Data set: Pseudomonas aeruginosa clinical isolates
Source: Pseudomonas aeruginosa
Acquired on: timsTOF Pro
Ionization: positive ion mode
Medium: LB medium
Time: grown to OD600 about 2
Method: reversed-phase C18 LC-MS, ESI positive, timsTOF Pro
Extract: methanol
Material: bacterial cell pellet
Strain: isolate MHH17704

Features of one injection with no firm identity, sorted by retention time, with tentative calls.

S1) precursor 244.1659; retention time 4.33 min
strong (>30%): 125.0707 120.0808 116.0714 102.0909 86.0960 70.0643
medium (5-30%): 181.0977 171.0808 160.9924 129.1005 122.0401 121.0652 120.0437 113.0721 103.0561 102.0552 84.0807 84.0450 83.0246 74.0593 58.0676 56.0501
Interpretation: Best ion formula, uncertain: C11H22N3O3+. This ion alone may not settle the call.
Peak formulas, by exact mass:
  m/z 56.0501 C3H6N+ (loss of C8H16N2O3)
  m/z 70.0643 C4H8N+ (loss of C7H14N2O3)
  m/z 74.0593 C3H8NO+ (loss of C8H14N2O2)
  m/z 83.0246 C3H3N2O+ (loss of C8H19NO2)
  m/z 84.0450 C4H6NO+ (loss of C7H16N2O2)
  m/z 84.0807 C5H10N+ (loss of C6H12N2O3)
  m/z 86.0960 C5H12N+ (loss of C6H10N2O3)
  m/z 102.0552 C4H8NO2+ (loss of C7H14N2O)
  m/z 102.0909 C5H12NO+ (loss of C6H10N2O2)
  m/z 113.0721 C5H9N2O+ (loss of C6H13NO2)
  m/z 116.0714 C5H10NO2+ (loss of C6H12N2O)
  m/z 120.0437 C7H6NO+ (loss of C4H16N2O2)
  m/z 120.0808 C8H10N+ (loss of C3H12N2O3)
  m/z 121.0652 C8H9O+ (loss of C3H13N3O2)
  m/z 125.0707 C6H9N2O+ (loss of C5H13NO2)
  m/z 181.0977 C9H13N2O2+ (loss of C2H9NO)

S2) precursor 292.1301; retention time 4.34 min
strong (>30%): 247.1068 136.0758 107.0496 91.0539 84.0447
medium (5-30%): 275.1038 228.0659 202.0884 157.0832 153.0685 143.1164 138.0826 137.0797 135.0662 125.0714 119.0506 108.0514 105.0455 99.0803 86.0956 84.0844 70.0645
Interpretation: Likely formula C14H17N3O4 ([M+H]+, ion C14H18N3O4+).
Peak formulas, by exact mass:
  m/z 70.0645 C4H8N+
  m/z 84.0447 C4H6NO+
  m/z 86.0956 C5H12N+
  m/z 91.0539 C7H7+
  m/z 99.0803 C6H11O+ (loss of C8H7N3O3)
  m/z 105.0455 C6H5N2+ (loss of C8H13NO4)
  m/z 107.0496 C7H7O+ (loss of C7H11N3O3)
  m/z 125.0714 C6H9N2O+ (loss of C8H9NO3)
  m/z 135.0662 C5H11O4+ (loss of C9H7N3)
  m/z 136.0758 C8H10NO+ (loss of C6H8N2O3)
  m/z 228.0659 C13H10NO3+ (loss of CH8N2O)
  m/z 275.1038 C14H15N2O4+ (loss of NH3)

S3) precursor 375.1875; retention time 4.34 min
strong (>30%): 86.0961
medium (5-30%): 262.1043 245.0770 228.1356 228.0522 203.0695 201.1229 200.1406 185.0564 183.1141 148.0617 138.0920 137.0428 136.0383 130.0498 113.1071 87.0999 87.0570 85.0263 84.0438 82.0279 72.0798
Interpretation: Likely formula C15H26N4O7 ([M+H]+, ion C15H27N4O7+).
Possible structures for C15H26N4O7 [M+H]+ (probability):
  27% Leu-Asn-Glu, CC(C)CC(N)C(=O)NC(CC(N)=O)C(=O)NC(CCC(=O)O)C(=O)O
  6% Ile-Asn-Glu, CCC(C)C(N)C(=O)NC(CC(N)=O)C(=O)NC(CCC(=O)O)C(=O)O
  67% none of these
Peak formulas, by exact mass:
  m/z 84.0438 C4H6NO+
  m/z 86.0961 C5H12N+
  m/z 113.1071 C6H13N2+
  m/z 130.0498 C5H8NO3+
  m/z 136.0383 C5H4N4O+•
  m/z 138.0920 C8H12NO+
  m/z 183.1141 C9H15N2O2+ (loss of C6H12N2O5)
  m/z 185.0564 C7H9N2O4+ (loss of C8H18N2O3)
  m/z 200.1406 C9H18N3O2+ (loss of C6H9NO5)
  m/z 201.1229 C9H17N2O3+ (loss of C6H10N2O4)
  m/z 245.0770 C9H13N2O6+ (loss of C6H14N2O)
  m/z 262.1043 C9H16N3O6+ (loss of C6H11NO)

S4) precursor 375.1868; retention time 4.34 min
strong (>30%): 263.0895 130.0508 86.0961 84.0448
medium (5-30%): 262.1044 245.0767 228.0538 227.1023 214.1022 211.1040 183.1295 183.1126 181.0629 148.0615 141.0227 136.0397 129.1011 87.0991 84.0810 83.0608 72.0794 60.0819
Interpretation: Best ion formula, uncertain: C15H27N4O7+.
Possible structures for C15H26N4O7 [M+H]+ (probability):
  15% Leu-Asp-Gln, CC(C)CC(N)C(=O)NC(CC(=O)O)C(=O)NC(CCC(N)=O)C(=O)O
  8% Leu-Asn-Glu, CC(C)CC(N)C(=O)NC(CC(N)=O)C(=O)NC(CCC(=O)O)C(=O)O
  6% Ile-Asn-Glu, CCC(C)C(N)C(=O)NC(CC(N)=O)C(=O)NC(CCC(=O)O)C(=O)O
  5% Ile-Asp-Gln, CCC(C)C(N)C(=O)NC(CC(=O)O)C(=O)NC(CCC(N)=O)C(=O)O
  66% none of these
Peak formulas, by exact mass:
  m/z 83.0608 C4H7N2+
  m/z 84.0448 C4H6NO+
  m/z 84.0810 C5H10N+
  m/z 86.0961 C5H12N+
  m/z 130.0508 C5H8NO3+
  m/z 136.0397 C7H6NO2+
  m/z 148.0615 C5H10NO4+
  m/z 181.0629 C11H7N3+•
  m/z 183.1126 C9H15N2O2+ (loss of C6H12N2O5)
  m/z 211.1040 C5H15N4O5+ (loss of C10H12O2)
  m/z 227.1023 C10H15N2O4+ (loss of C5H12N2O3)
  m/z 228.0538 C12H8N2O3+•
  m/z 245.0767 C9H13N2O6+ (loss of C6H14N2O)
  m/z 262.1044 C9H16N3O6+ (loss of C6H11NO)
  m/z 263.0895 C12H13N3O4+•

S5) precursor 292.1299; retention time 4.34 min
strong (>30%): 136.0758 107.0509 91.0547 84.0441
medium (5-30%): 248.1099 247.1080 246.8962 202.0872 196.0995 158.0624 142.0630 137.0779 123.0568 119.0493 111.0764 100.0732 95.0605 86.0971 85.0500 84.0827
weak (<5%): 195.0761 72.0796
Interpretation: Likely formula C14H17N3O4 ([M+H]+, ion C14H18N3O4+).
Peak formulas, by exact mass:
  m/z 84.0441 C4H6NO+
  m/z 86.0971 C5H12N+
  m/z 91.0547 C7H7+
  m/z 95.0605 C5H7N2+ (loss of C9H11NO4)
  m/z 119.0493 C8H7O+ (loss of C6H11N3O3)
  m/z 136.0758 C8H10NO+ (loss of C6H8N2O3)
  m/z 195.0761 C9H11N2O3+ (loss of C5H7NO)
  m/z 202.0872 C12H12NO2+ (loss of C2H6N2O2)
  m/z 247.1080 C13H15N2O3+ (loss of CH3NO)

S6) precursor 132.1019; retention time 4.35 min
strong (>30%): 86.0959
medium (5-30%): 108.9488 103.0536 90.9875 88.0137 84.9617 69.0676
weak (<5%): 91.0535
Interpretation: [M+H]+ of C6H13NO2; a weak lead is Leucine, CC(C)CC(N)C(=O)O or something close to it.
Possible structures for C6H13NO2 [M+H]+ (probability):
  58% Leucine, CC(C)CC(N)C(=O)O
  5% Isoleucine, CCC(C)C(N)C(=O)O
  37% none of these
Peak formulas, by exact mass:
  m/z 86.0959 C5H12N+ (loss of CH2O2)

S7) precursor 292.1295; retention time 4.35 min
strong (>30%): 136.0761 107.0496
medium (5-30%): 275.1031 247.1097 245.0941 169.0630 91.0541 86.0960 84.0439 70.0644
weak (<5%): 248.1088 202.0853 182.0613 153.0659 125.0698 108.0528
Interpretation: Likely formula C14H17N3O4 ([M+H]+, ion C14H18N3O4+). Likely class: Carboxylic acids and derivatives.
Peak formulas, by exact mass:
  m/z 70.0644 C4H8N+
  m/z 84.0439 C4H6NO+
  m/z 86.0960 C5H12N+
  m/z 91.0541 C7H7+
  m/z 107.0496 C7H7O+ (loss of C7H11N3O3)
  m/z 136.0761 C8H10NO+ (loss of C6H8N2O3)
  m/z 275.1031 C14H15N2O4+ (loss of NH3)

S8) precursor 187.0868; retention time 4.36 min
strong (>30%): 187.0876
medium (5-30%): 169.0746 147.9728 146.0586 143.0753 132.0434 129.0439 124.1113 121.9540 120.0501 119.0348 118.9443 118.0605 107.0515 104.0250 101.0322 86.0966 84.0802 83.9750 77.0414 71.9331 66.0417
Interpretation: Best ion formula, uncertain: C11H11N2O+. This scan alone may not settle the call.

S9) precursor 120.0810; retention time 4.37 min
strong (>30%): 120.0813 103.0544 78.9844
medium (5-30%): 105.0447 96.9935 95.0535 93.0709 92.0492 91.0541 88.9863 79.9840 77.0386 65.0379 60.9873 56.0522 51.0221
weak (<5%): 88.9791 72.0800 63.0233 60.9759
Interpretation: The ion is C8H10N+. This scan alone may not settle the call.
Peak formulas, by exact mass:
  m/z 51.0221 C4H3+ (loss of C4H7N)
  m/z 63.0233 C5H3+ (loss of C3H7N)
  m/z 65.0379 C5H5+ (loss of C3H5N)
  m/z 77.0386 C6H5+ (loss of C2H5N)
  m/z 91.0541 C7H7+ (loss of CH3N)
  m/z 92.0492 C6H6N+ (loss of C2H4)
  m/z 93.0709 C7H9+ (loss of HCN)
  m/z 103.0544 C8H7+ (loss of NH3)
  m/z 120.0813 C8H10N+ precursor

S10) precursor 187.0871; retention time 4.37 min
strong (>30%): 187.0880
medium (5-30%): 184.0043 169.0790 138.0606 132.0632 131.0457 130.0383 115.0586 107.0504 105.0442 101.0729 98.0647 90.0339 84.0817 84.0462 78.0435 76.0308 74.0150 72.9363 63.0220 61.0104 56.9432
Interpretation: Best ion formula, uncertain: C11H11N2O+. This scan alone may not settle the call.

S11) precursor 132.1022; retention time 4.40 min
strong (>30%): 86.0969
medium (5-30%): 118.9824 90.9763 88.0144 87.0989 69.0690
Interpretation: Likely formula C6H13NO2 ([M+H]+, ion C6H14NO2+). This scan alone may not settle the call.
Possible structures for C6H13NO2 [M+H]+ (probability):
  19% Leucine, CC(C)CC(N)C(=O)O
  6% Isoleucine, CCC(C)C(N)C(=O)O
  4% N-Methylvaline, CNC(C(=O)O)C(C)C
  71% none of these
Peak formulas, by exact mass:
  m/z 86.0969 C5H12N+ (loss of CH2O2)

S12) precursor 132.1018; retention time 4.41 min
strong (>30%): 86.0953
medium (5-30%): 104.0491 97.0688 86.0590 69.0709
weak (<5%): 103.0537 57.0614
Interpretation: The ion is C6H14NO2+. This scan alone may not settle the call.

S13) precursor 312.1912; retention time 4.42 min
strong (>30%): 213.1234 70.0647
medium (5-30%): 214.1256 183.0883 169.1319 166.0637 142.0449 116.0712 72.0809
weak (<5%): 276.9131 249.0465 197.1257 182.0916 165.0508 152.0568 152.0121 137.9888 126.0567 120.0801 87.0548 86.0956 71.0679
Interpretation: [M+H]+ of C15H25N3O4; probably Val-pro-pro, CC(C)C(N)C(=O)N1CCCC1C(=O)N1CCCC1C(=O)O or a near isomer. This scan alone may not settle the call.
Possible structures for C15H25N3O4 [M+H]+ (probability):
  71% Val-pro-pro, CC(C)C(N)C(=O)N1CCCC1C(=O)N1CCCC1C(=O)O
  29% none of these
Peak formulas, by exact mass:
  m/z 70.0647 C4H8N+
  m/z 72.0809 C4H10N+
  m/z 86.0956 C5H12N+
  m/z 87.0548 C3H7N2O+
  m/z 116.0712 C5H10NO2+ (loss of C10H16N2O2)
  m/z 120.0801 C8H10N+ (loss of C7H16N2O4)
  m/z 213.1234 C10H17N2O3+ (loss of C5H9NO)

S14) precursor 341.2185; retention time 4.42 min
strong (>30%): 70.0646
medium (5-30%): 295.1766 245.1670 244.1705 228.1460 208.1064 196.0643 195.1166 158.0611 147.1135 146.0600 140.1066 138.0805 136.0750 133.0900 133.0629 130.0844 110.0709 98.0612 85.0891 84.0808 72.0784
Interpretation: [M+H]+ of C16H28N4O4; a weak lead is prolylprolyllysine, NCCCCC(NC(=O)C1CCCN1C(=O)C1CCCN1)C(=O)O or something close to it.
Possible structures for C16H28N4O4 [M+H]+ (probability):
  40% prolylprolyllysine, NCCCCC(NC(=O)C1CCCN1C(=O)C1CCCN1)C(=O)O
  8% Pro-Lys-Pro, NCCCCC(NC(=O)C1CCCN1)C(=O)N1CCCC1C(=O)O
  4% Lys-Pro-Pro, NCCCCC(N)C(=O)N1CCCC1C(=O)N1CCCC1C(=O)O
  48% none of these
Peak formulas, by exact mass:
  m/z 70.0646 C4H8N+
  m/z 84.0808 C5H10N+
  m/z 110.0709 C5H8N3+
  m/z 133.0629 C7H7N3+•
  m/z 136.0750 C8H10NO+
  m/z 140.1066 C8H14NO+
  m/z 146.0600 C9H8NO+ (loss of C7H21N3O3)
  m/z 147.1135 C6H15N2O2+ (loss of C10H14N2O2)
  m/z 158.0611 C10H8NO+ (loss of C6H21N3O3)
  m/z 295.1766 C14H23N4O3+ (loss of C2H6O)

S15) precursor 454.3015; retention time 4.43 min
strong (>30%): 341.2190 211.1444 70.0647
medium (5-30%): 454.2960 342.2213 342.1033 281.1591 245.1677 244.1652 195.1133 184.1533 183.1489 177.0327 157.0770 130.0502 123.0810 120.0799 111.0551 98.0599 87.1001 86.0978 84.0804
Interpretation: Best ion formula, uncertain: C22H40N5O5+.
Peak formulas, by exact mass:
  m/z 70.0647 C4H8N+
  m/z 84.0804 C5H10N+
  m/z 98.0599 C5H8NO+
  m/z 111.0551 C5H7N2O+
  m/z 123.0810 C8H11O+
  m/z 130.0502 C5H8NO3+
  m/z 157.0770 C10H9N2+
  m/z 183.1489 C10H19N2O+
  m/z 195.1133 C10H15N2O2+
  m/z 211.1444 C11H19N2O2+
  m/z 244.1652 C11H22N3O3+
  m/z 341.2190 C16H29N4O4+ (loss of C6H11NO)

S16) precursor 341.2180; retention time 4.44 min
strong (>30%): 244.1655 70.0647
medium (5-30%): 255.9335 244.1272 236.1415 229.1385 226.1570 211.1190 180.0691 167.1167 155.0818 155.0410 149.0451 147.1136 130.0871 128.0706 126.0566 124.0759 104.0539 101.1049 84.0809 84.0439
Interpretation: [M+H]+ of C16H28N4O4; a weak lead is prolylprolyllysine, NCCCCC(NC(=O)C1CCCN1C(=O)C1CCCN1)C(=O)O or something close to it.
Possible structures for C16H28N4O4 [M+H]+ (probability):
  31% prolylprolyllysine, NCCCCC(NC(=O)C1CCCN1C(=O)C1CCCN1)C(=O)O
  6% Pro-Lys-Pro, NCCCCC(NC(=O)C1CCCN1)C(=O)N1CCCC1C(=O)O
  3% Lys-Pro-Pro, NCCCCC(N)C(=O)N1CCCC1C(=O)N1CCCC1C(=O)O
  60% none of these
Peak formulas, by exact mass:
  m/z 70.0647 C4H8N+
  m/z 84.0439 C4H6NO+
  m/z 84.0809 C5H10N+
  m/z 124.0759 C7H10NO+
  m/z 128.0706 C6H10NO2+
  m/z 130.0871 C6H12NO2+
  m/z 147.1136 C6H15N2O2+ (loss of C10H14N2O2)
  m/z 149.0451 C6H5N4O+ (loss of C10H24O3)
  m/z 155.0818 C7H11N2O2+ (loss of C9H18N2O2)
  m/z 211.1190 C9H15N4O2+ (loss of C7H14O2)
  m/z 244.1655 C11H22N3O3+ (loss of C5H7NO)

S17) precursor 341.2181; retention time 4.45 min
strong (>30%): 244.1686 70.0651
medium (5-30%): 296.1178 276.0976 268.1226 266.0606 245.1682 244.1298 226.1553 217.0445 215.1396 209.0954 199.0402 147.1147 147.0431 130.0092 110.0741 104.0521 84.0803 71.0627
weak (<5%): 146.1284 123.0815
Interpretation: [M+H]+ of C16H28N4O4; a weak lead is prolylprolyllysine, NCCCCC(NC(=O)C1CCCN1C(=O)C1CCCN1)C(=O)O or something close to it.
Possible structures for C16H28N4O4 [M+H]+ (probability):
  31% prolylprolyllysine, NCCCCC(NC(=O)C1CCCN1C(=O)C1CCCN1)C(=O)O
  7% Pro-Lys-Pro, NCCCCC(NC(=O)C1CCCN1)C(=O)N1CCCC1C(=O)O
  62% none of these
Peak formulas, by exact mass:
  m/z 70.0651 C4H8N+
  m/z 84.0803 C5H10N+
  m/z 123.0815 C8H11O+
  m/z 146.1284 C6H16N3O+ (loss of C10H13NO3)
  m/z 215.1396 C10H19N2O3+ (loss of C6H10N2O)
  m/z 226.1553 C11H20N3O2+ (loss of C5H9NO2)
  m/z 244.1298 C10H18N3O4+ (loss of C6H11N)
  m/z 244.1686 C14H20N4+•

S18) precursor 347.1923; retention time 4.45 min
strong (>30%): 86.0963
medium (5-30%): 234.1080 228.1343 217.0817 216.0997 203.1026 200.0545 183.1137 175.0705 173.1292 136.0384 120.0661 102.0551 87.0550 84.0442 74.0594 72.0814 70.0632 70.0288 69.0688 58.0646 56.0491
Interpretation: [M+H]+ of C14H26N4O6; a weak lead is Ile-Asn-Thr, CCC(C)C(N)C(=O)NC(CC(N)=O)C(=O)NC(C(=O)O)C(C)O or something close to it.
Possible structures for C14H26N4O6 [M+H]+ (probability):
  38% Ile-Asn-Thr, CCC(C)C(N)C(=O)NC(CC(N)=O)C(=O)NC(C(=O)O)C(C)O
  62% none of these
Peak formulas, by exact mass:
  m/z 56.0491 C3H6N+
  m/z 58.0646 C3H8N+
  m/z 70.0288 C3H4NO+
  m/z 72.0814 C4H10N+
  m/z 74.0594 C3H8NO+
  m/z 84.0442 C4H6NO+
  m/z 86.0963 C5H12N+
  m/z 87.0550 C3H7N2O+
  m/z 102.0551 C4H8NO2+
  m/z 120.0661 C4H10NO3+
  m/z 173.1292 C8H17N2O2+ (loss of C6H10N2O4)
  m/z 183.1137 C9H15N2O2+ (loss of C5H12N2O4)
  m/z 203.1026 C8H15N2O4+ (loss of C6H12N2O2)
  m/z 217.0817 C8H13N2O5+ (loss of C6H14N2O)
  m/z 228.1343 C10H18N3O3+ (loss of C4H9NO3)
  m/z 234.1080 C8H16N3O5+ (loss of C6H11NO)

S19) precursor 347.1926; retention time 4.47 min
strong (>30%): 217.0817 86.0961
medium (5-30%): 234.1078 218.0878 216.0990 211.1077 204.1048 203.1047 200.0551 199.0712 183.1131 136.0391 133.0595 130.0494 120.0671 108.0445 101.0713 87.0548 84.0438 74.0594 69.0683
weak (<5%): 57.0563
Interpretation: [M+H]+ of C14H26N4O6; a weak lead is Ile-Asn-Thr, CCC(C)C(N)C(=O)NC(CC(N)=O)C(=O)NC(C(=O)O)C(C)O or something close to it.
Possible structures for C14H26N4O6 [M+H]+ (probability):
  42% Ile-Asn-Thr, CCC(C)C(N)C(=O)NC(CC(N)=O)C(=O)NC(C(=O)O)C(C)O
  7% Leu-Asn-Thr, CC(C)CC(N)C(=O)NC(CC(N)=O)C(=O)NC(C(=O)O)C(C)O
  51% none of these
Peak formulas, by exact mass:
  m/z 74.0594 C3H8NO+
  m/z 84.0438 C4H6NO+
  m/z 86.0961 C5H12N+
  m/z 87.0548 C3H7N2O+
  m/z 101.0713 C4H9N2O+
  m/z 108.0445 C6H6NO+
  m/z 130.0494 C5H8NO3+
  m/z 136.0391 C7H6NO2+
  m/z 183.1131 C9H15N2O2+ (loss of C5H12N2O4)
  m/z 199.0712 C8H11N2O4+ (loss of C6H16N2O2)
  m/z 200.0551 C8H10NO5+ (loss of C6H17N3O)
  m/z 203.1047 C11H13N3O+•
  m/z 211.1077 C10H15N2O3+ (loss of C4H12N2O3)
  m/z 216.0990 C8H14N3O4+ (loss of C6H13NO2)
  m/z 217.0817 C8H13N2O5+ (loss of C6H14N2O)
  m/z 234.1078 C8H16N3O5+ (loss of C6H11NO)

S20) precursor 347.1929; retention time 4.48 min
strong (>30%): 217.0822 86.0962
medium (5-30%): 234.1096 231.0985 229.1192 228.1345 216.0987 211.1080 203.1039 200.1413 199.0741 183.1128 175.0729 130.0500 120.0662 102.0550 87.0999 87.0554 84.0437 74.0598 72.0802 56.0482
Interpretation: [M+H]+ of C14H26N4O6; a weak lead is Ile-Asn-Thr, CCC(C)C(N)C(=O)NC(CC(N)=O)C(=O)NC(C(=O)O)C(C)O or something close to it.
Possible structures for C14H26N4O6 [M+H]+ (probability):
  38% Ile-Asn-Thr, CCC(C)C(N)C(=O)NC(CC(N)=O)C(=O)NC(C(=O)O)C(C)O
  62% none of these
Peak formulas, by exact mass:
  m/z 72.0802 C4H10N+
  m/z 74.0598 C3H8NO+
  m/z 84.0437 C4H6NO+
  m/z 86.0962 C5H12N+
  m/z 87.0554 C3H7N2O+
  m/z 102.0550 C4H8NO2+
  m/z 120.0662 C4H10NO3+
  m/z 130.0500 C5H8NO3+
  m/z 183.1128 C9H15N2O2+ (loss of C5H12N2O4)
  m/z 203.1039 C8H15N2O4+ (loss of C6H12N2O2)
  m/z 211.1080 C10H15N2O3+ (loss of C4H12N2O3)
  m/z 216.0987 C8H14N3O4+ (loss of C6H13NO2)
  m/z 217.0822 C8H13N2O5+ (loss of C6H14N2O)
  m/z 228.1345 C10H18N3O3+ (loss of C4H9NO3)
  m/z 229.1192 C10H17N2O4+ (loss of C4H10N2O2)
  m/z 231.0985 C9H15N2O5+ (loss of C5H12N2O)
  m/z 234.1096 C8H16N3O5+ (loss of C6H11NO)

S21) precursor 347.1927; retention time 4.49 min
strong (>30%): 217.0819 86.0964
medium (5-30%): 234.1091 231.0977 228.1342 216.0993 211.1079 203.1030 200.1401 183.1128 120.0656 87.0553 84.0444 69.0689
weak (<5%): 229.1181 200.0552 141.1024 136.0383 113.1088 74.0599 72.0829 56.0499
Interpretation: [M+H]+ of C14H26N4O6; a weak lead is Ile-Asn-Thr, CCC(C)C(N)C(=O)NC(CC(N)=O)C(=O)NC(C(=O)O)C(C)O or something close to it. Likely class: Polypeptides.
Possible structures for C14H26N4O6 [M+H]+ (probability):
  42% Ile-Asn-Thr, CCC(C)C(N)C(=O)NC(CC(N)=O)C(=O)NC(C(=O)O)C(C)O
  7% Leu-Asn-Thr, CC(C)CC(N)C(=O)NC(CC(N)=O)C(=O)NC(C(=O)O)C(C)O
  51% none of these
Peak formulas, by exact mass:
  m/z 84.0444 C4H6NO+
  m/z 86.0964 C5H12N+
  m/z 87.0553 C3H7N2O+
  m/z 120.0656 C4H10NO3+
  m/z 183.1128 C9H15N2O2+ (loss of C5H12N2O4)
  m/z 200.1401 C9H18N3O2+ (loss of C5H9NO4)
  m/z 203.1030 C8H15N2O4+ (loss of C6H12N2O2)
  m/z 211.1079 C10H15N2O3+ (loss of C4H12N2O3)
  m/z 217.0819 C8H13N2O5+ (loss of C6H14N2O)
  m/z 228.1342 C10H18N3O3+ (loss of C4H9NO3)
  m/z 231.0977 C9H15N2O5+ (loss of C5H12N2O)
  m/z 234.1091 C8H16N3O5+ (loss of C6H11NO)

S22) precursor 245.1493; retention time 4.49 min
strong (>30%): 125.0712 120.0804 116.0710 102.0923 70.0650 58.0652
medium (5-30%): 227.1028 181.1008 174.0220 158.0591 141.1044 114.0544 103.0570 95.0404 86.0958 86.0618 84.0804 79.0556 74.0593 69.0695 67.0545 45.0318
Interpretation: Likely formula C11H20N2O4 ([M+H]+, ion C11H21N2O4+).
Peak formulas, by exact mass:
  m/z 58.0652 C3H8N+ (loss of C8H13NO4)
  m/z 67.0545 C5H7+ (loss of C6H14N2O4)
  m/z 69.0695 C5H9+ (loss of C6H12N2O4)
  m/z 70.0650 C4H8N+ (loss of C7H13NO4)
  m/z 74.0593 C3H8NO+ (loss of C8H13NO3)
  m/z 84.0804 C5H10N+ (loss of C6H11NO4)
  m/z 86.0958 C5H12N+ (loss of C6H9NO4)
  m/z 102.0923 C5H12NO+ (loss of C6H9NO3)
  m/z 114.0544 C5H8NO2+ (loss of C6H13NO2)
  m/z 116.0710 C5H10NO2+ (loss of C6H11NO2)
  m/z 120.0804 C8H10N+ (loss of C3H11NO4)
  m/z 125.0712 C6H9N2O+ (loss of C5H12O3)
